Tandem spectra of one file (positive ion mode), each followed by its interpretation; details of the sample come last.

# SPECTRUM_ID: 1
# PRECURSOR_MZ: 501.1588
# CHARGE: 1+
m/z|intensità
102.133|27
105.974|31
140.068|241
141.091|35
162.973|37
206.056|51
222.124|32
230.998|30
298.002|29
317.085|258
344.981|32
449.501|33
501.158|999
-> The ion is C20H30NaO13+. This scan alone may not settle the call. It comes off at 35 s.

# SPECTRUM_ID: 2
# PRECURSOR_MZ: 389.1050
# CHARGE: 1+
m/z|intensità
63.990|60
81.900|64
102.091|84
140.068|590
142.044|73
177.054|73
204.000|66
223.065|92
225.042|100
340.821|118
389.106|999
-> The ion is C14H22NaO11+. Another ion of the same compound would help confirm this. It comes off at 32 s.

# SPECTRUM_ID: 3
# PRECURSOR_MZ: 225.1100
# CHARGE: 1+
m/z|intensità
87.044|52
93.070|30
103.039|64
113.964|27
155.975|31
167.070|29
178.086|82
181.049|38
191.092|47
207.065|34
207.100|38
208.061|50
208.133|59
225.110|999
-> Mass differences fit H2O to 207.100. Low-mass fragments fit 103.039 C4H7O3+, 87.044 C4H7O2+. It comes off at 30 s.

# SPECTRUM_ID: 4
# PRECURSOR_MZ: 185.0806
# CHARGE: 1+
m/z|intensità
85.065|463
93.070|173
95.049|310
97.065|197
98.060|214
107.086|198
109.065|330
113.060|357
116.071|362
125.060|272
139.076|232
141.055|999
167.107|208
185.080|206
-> C9H13O4+; most likely C9H12O4 as [M+H]+. No structure assigned. Confidence 0.79. It comes off at 29 s.
Annotated peaks: m/z 185.080 C9H13O4+ precursor; m/z 141.055 C7H9O3+ (C2H4O lost); m/z 139.076 C8H11O2+ (CH2O2 lost); m/z 125.060 C7H9O2+ (C2H4O2 lost); m/z 113.060 C6H9O2+ (C3H4O2 lost); m/z 109.065 C7H9O+ (C2H4O3 lost); m/z 107.086 C8H11+ (CH2O4 lost); m/z 97.065 C6H9O+ (C3H4O3 lost); m/z 95.049 C6H7O+ (C3H6O3 lost); m/z 93.070 C7H9+ (C2H4O4 lost); m/z 85.065 C5H9O+ (C4H4O3 lost)

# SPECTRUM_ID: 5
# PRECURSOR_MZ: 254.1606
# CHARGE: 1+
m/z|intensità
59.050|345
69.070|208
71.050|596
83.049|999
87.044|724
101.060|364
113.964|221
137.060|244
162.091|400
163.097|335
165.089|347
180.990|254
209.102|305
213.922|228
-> C10H24NO6+; most likely C10H20O6 as [M+NH4]+. No structure assigned. This scan alone may not settle the call. Confidence 0.77. It comes off at 33 s.
Annotated peaks: m/z 209.102 C8H17O6+ (C2H7N lost); m/z 163.097 C7H15O4+ (C3H9NO2 lost); m/z 137.060 C8H9O2+ (C2H15NO4 lost); m/z 101.060 C5H9O2+ (C5H15NO4 lost); m/z 87.044 C4H7O2+ (C6H17NO4 lost); m/z 83.049 C5H7O+ (C5H17NO5 lost); m/z 71.050 C4H7O+ (C6H17NO5 lost); m/z 69.070 C5H9+ (C5H15NO6 lost); m/z 59.050 C3H7O+ (C7H17NO5 lost)

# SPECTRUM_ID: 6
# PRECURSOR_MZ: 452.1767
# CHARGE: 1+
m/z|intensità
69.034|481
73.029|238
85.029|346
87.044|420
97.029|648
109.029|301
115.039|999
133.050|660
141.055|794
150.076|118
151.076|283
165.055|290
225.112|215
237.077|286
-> Tentatively COc1cc(OC2OC(COC3OCC(O)(CO)C3O)C(O)C(O)C2O)ccc1O or a related isomer (C18H26O12, [M+NH4]+). Confidence 0.52. It comes off at 30 s.
Candidates for C18H26O12 [M+NH4]+, with the chance of each: COc1cc(OC2OC(COC3OCC(O)(CO)C3O)C(O)C(O)C2O)ccc1O 0.32; COc1cc(OC2OC(CO)C(O)C(O)C2OC2OCC(O)(CO)C2O)ccc1O 0.05; something else 0.63
Annotated peaks: m/z 237.077 C12H13O5+; m/z 225.112 C12H17O4+; m/z 165.055 C9H9O3+; m/z 151.076 C9H11O2+; m/z 150.076 C5H12NO4+; m/z 141.055 C7H9O3+; m/z 133.050 C5H9O4+; m/z 115.039 C5H7O3+; m/z 109.029 C6H5O2+; m/z 97.029 C5H5O2+; m/z 87.044 C4H7O2+; m/z 85.029 C4H5O2+; m/z 73.029 C3H5O2+; m/z 69.034 C4H5O+

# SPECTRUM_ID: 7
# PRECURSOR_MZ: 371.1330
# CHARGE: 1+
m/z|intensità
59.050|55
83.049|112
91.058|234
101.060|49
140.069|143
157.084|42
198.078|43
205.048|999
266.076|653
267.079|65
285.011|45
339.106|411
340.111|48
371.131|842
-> Mass differences fit CH4O to 339.106. Low-mass fragments fit 83.049 C5H7O+, 59.050 C3H7O+. It comes off at 34 s.

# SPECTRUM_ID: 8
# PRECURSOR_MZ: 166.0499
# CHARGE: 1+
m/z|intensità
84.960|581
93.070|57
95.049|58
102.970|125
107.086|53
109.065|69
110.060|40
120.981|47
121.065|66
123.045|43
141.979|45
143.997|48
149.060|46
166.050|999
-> Best ion formula, uncertain: C8H8NO3+. This scan alone may not settle the call. It comes off at 35 s.

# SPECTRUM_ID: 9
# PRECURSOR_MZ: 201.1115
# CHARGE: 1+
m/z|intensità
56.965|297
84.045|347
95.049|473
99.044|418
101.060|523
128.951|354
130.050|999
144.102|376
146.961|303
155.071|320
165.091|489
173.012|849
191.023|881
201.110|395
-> The ion is C10H17O4+. Another ion of the same compound would help confirm this. Confidence 0.93. It comes off at 29 s.
Annotated peaks: m/z 201.110 C10H17O4+ precursor; m/z 165.091 C10H13O2+ (2 H2O lost); m/z 155.071 C8H11O3+ (C2H6O lost); m/z 101.060 C5H9O2+ (C5H8O2 lost); m/z 99.044 C5H7O2+ (C5H10O2 lost); m/z 95.049 C6H7O+ (C4H10O3 lost)

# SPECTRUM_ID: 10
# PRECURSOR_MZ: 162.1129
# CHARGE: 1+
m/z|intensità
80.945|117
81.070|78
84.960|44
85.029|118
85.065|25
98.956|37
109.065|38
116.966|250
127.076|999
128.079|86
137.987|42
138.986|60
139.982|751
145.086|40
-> C7H16NO3+; most likely C7H12O3 as [M+NH4]+. No structure assigned. Some main peaks are unassigned, so the spectrum may be mixed. It comes off at 33 s.

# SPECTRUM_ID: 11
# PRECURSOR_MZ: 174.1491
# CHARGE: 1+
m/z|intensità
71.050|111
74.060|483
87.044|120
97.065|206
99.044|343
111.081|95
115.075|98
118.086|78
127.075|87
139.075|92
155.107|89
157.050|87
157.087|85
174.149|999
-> [M+H]+ of C9H19NO2; best candidate, uncertain: CC1(C)CC(O)CC(C)(C)N1O. Confidence 0.55. It comes off at 34 s.
Candidates for C9H19NO2 [M+H]+, with the chance of each: CC1(C)CC(O)CC(C)(C)N1O 0.55; 3,3,7,7-tetramethyloxazepan-5-ol, CC1(C)CC(O)CC(C)(C)ON1 0.03; something else 0.42
Annotated peaks: m/z 174.149 C9H20NO2+ precursor; m/z 118.086 C5H12NO2+ (C4H8 lost); m/z 115.075 C6H11O2+ (C3H9N lost); m/z 111.081 C7H11O+ (C2H9NO lost); m/z 97.065 C6H9O+ (C3H11NO lost); m/z 87.044 C4H7O2+ (C5H13N lost); m/z 74.060 C3H8NO+ (C6H12O lost); m/z 71.050 C4H7O+ (C5H13NO lost)

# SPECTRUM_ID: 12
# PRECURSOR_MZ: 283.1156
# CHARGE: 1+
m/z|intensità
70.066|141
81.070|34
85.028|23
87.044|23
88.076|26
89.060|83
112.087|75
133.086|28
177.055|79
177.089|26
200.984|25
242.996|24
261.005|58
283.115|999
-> Low-mass fragments fit 89.060 C4H9O2+, 88.076 C4H10NO+, 87.044 C4H7O2+, 85.028 C4H5O2+, 81.070 C6H9+, 70.066 C4H8N+. Often a marker: 89.060 (polyethylene glycol unit), 70.066 (proline immonium); isomers are possible. It comes off at 31 s.

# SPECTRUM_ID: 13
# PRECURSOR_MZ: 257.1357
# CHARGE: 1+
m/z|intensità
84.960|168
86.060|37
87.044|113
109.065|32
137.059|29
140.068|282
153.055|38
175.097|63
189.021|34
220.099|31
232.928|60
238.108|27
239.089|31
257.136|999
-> Best ion formula, uncertain: C11H22NaO5+. Another ion of the same compound would help confirm this. It comes off at 33 s.

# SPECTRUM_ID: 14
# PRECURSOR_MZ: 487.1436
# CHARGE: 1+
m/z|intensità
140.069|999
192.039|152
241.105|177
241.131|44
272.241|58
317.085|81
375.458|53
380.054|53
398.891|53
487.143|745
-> Best ion formula, uncertain: C19H28NaO13+. It comes off at 31 s.

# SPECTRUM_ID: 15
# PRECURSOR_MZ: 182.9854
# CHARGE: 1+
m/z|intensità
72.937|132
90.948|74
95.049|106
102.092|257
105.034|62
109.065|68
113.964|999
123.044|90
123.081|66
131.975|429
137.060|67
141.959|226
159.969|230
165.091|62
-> Likely iron adduct ion: FeC5H7N2O2+. Confidence 0.70. It comes off at 33 s.

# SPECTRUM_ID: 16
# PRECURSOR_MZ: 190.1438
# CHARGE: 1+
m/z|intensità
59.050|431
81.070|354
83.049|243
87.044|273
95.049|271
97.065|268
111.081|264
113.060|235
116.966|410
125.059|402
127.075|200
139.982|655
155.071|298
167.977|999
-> C9H20NO3+; most likely C9H16O3 as [M+NH4]+. No structure assigned. Confidence 0.88. It comes off at 34 s.
Annotated peaks: m/z 127.075 C7H11O2+ (C2H9NO lost); m/z 113.060 C6H9O2+ (C3H11NO lost); m/z 111.081 C7H11O+ (C2H9NO2 lost); m/z 97.065 C6H9O+ (C3H11NO2 lost); m/z 95.049 C6H7O+ (C3H13NO2 lost); m/z 87.044 C4H7O2+ (C5H13NO lost); m/z 83.049 C5H7O+ (C4H13NO2 lost); m/z 81.070 C6H9+ (C3H11NO3 lost); m/z 59.050 C3H7O+ (C6H13NO2 lost)

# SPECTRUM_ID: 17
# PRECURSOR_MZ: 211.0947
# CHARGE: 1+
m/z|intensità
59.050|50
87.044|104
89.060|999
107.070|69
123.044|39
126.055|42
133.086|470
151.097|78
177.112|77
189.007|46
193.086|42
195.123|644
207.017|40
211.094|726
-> Best ion formula, uncertain: C9H16NaO4+. May be an in-source fragment. Confidence 0.54. It comes off at 34 s.
Annotated peaks: m/z 211.094 C9H16NaO4+ precursor; m/z 151.097 C6H15O4+ (C3HNa lost); m/z 133.086 C6H13O3+ (C3H3NaO lost); m/z 107.070 C4H11O3+ (C5H5NaO lost); m/z 89.060 C4H9O2+ (C5H7NaO2 lost); m/z 87.044 C4H7O2+ (C5H9NaO2 lost); m/z 59.050 C3H7O+ (C6H9NaO3 lost)

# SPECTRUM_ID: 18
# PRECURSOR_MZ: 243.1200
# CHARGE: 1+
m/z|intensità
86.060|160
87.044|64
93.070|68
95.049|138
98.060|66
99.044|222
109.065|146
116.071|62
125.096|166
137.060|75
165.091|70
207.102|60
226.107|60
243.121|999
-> Best ion formula, uncertain: C10H20NaO5+. Another ion of the same compound would help confirm this. Confidence 0.83. It comes off at 35 s.
Annotated peaks: m/z 243.121 C10H20NaO5+ precursor; m/z 165.091 C10H13O2+ (H7NaO3 lost); m/z 137.060 C8H9O2+ (C2H11NaO3 lost); m/z 125.096 C8H13O+ (C2H7NaO4 lost); m/z 109.065 C7H9O+ (C3H11NaO4 lost); m/z 99.044 C5H7O2+ (C5H13NaO3 lost); m/z 95.049 C6H7O+ (C4H13NaO4 lost); m/z 93.070 C7H9+ (C3H11NaO5 lost); m/z 87.044 C4H7O2+ (C6H13NaO3 lost)

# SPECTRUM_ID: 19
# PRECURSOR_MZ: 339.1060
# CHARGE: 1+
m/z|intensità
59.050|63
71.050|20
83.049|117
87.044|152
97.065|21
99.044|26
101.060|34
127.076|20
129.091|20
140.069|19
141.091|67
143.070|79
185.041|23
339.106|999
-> Best ion formula, uncertain: C14H20NaO8+. This scan alone may not settle the call. Confidence 0.71. It comes off at 30 s.
Annotated peaks: m/z 339.106 C14H20NaO8+ precursor; m/z 185.041 C6H10NaO5+ (C8H10O3 lost); m/z 143.070 C7H11O3+ (C7H9NaO5 lost); m/z 141.091 C8H13O2+ (C6H7NaO6 lost); m/z 129.091 C7H13O2+; m/z 127.076 C7H11O2+; m/z 101.060 C5H9O2+; m/z 99.044 C5H7O2+; m/z 97.065 C6H9O+; m/z 87.044 C4H7O2+; m/z 83.049 C5H7O+; m/z 71.050 C4H7O+; m/z 59.050 C3H7O+

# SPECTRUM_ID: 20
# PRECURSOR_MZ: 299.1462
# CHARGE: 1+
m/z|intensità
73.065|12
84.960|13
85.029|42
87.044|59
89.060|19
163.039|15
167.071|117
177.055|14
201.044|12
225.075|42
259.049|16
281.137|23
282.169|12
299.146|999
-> Best ion formula, uncertain: C13H24NaO6+. This scan alone may not settle the call. It comes off at 33 s.

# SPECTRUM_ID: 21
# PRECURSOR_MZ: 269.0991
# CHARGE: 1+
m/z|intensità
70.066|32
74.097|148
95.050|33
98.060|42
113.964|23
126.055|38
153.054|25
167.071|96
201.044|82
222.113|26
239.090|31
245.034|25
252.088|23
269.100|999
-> Mass differences fit CH2O to 239.090. Low-mass fragments fit 95.050 C6H7O+. It comes off at 31 s.

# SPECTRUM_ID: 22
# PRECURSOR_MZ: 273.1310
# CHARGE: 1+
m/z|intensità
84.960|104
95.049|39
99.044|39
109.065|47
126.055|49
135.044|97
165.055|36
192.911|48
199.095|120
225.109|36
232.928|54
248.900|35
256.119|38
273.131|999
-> C11H22NaO6+; most likely C11H22O6 as [M+Na]+. No structure assigned. This scan alone may not settle the call. Confidence 0.80. It comes off at 31 s.
Annotated peaks: m/z 273.131 C11H22NaO6+ precursor; m/z 225.109 C10H18NaO4+ (CH4O2 lost); m/z 199.095 C8H16NaO4+ (C3H6O2 lost); m/z 135.044 C8H7O2+ (C3H15NaO4 lost); m/z 109.065 C7H9O+ (C4H13NaO5 lost); m/z 99.044 C5H7O2+ (C6H15NaO4 lost); m/z 95.049 C6H7O+ (C5H15NaO5 lost)

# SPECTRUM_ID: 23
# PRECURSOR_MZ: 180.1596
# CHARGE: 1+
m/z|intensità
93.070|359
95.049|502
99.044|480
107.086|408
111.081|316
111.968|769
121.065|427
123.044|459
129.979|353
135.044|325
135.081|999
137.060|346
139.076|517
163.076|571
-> Unknown. It comes off at 34 s.

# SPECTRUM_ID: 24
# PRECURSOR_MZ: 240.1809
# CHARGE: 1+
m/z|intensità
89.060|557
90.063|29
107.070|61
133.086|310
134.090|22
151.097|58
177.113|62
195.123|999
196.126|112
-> [M+NH4]+ of C10H22O5, probably 3,6,9,12-Tetraoxatetradecan-1-ol, CCOCCOCCOCCOCCO. Confidence 0.73. It comes off at 32 s.
Candidates for C10H22O5 [M+NH4]+, with the chance of each: 3,6,9,12-Tetraoxatetradecan-1-ol, CCOCCOCCOCCOCCO 0.73; something else 0.27
Annotated peaks: m/z 195.123 C8H19O5+ (C2H7N lost); m/z 177.113 C8H17O4+ (C2H9NO lost); m/z 151.097 C6H15O4+ (C4H11NO lost); m/z 107.070 C4H11O3+ (C6H15NO2 lost); m/z 89.060 C4H9O2+ (C6H17NO3 lost)

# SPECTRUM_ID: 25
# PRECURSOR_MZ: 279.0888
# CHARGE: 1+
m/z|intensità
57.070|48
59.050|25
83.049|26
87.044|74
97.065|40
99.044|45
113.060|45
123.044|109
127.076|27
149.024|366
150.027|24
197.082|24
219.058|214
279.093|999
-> Low-mass fragments fit 113.060 C6H9O2+, 99.044 C5H7O2+, 87.044 C4H7O2+, 59.050 C3H7O+, 57.070 C4H9+. Ranked ion formulas (unconfirmed): C14H16ClN2O2+ (score 0.26, explains 83%). It comes off at 29 s.

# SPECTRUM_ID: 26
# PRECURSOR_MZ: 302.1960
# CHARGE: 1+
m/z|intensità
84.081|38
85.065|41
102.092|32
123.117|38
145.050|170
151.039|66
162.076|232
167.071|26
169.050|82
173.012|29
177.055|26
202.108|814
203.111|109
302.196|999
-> [M+H]+ of C15H27NO5; best candidate, uncertain: CC1(C)CC(OC(=O)CCC(=O)O)CC(C)(C)N1CCO. This scan alone may not settle the call. Confidence 0.63. It comes off at 30 s.
Candidates for C15H27NO5 [M+H]+, with the chance of each: CC1(C)CC(OC(=O)CCC(=O)O)CC(C)(C)N1CCO 0.63; something else 0.37
Annotated peaks: m/z 302.196 C15H28NO5+ precursor; m/z 202.108 C9H16NO4+ (C6H12O lost); m/z 162.076 C6H12NO4+ (C9H16O lost); m/z 151.039 C8H7O3+ (C7H21NO2 lost); m/z 145.050 C6H9O4+ (C9H19NO lost); m/z 123.117 C9H15+ (C6H13NO5 lost); m/z 85.065 C5H9O+; m/z 84.081 C5H10N+

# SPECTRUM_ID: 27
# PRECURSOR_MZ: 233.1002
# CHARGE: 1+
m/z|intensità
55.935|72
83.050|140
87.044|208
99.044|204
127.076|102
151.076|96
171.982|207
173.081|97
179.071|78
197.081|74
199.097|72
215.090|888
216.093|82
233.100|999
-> Mass differences fit H2O to 215.090. Low-mass fragments fit 83.050 C5H7O+. Ranked ion formulas (unconfirmed): C14H17OS+ (score 0.26, explains 31%); C8H18NaO6+ (score 0.18, explains 57%). It comes off at 28 s.

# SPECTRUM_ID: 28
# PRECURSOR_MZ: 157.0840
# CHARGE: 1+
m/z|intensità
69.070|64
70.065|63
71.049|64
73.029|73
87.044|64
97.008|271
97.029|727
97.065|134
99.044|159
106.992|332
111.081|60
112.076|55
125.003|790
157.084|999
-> Best ion formula, uncertain: C6H14NaO3+. Some main peaks are unassigned, so the spectrum may be mixed. It comes off at 35 s.

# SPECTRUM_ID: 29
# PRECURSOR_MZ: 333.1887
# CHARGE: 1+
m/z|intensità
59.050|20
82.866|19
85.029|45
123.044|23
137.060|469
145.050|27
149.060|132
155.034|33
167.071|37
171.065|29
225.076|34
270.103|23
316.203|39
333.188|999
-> Best ion formula, uncertain: C14H30NaO7+. Another ion of the same compound would help confirm this. Confidence 0.61. It comes off at 35 s.
Annotated peaks: m/z 333.188 C14H30NaO7+ precursor; m/z 171.065 C8H11O4+ (C6H19NaO3 lost); m/z 167.071 C9H11O3+ (C5H19NaO4 lost); m/z 149.060 C9H9O2+ (C5H21NaO5 lost); m/z 145.050 C6H9O4+ (C8H21NaO3 lost); m/z 137.060 C8H9O2+ (C6H21NaO5 lost); m/z 123.044 C7H7O2+; m/z 85.029 C4H5O2+; m/z 59.050 C3H7O+

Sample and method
Organism: Homo sapiens
Acquired on: Q Exactive
Sample: material: arm skin swab; time: day 6; extract: ethanol-water (9:1); method: C18 reverse phase, positive ESI, Q Exactive
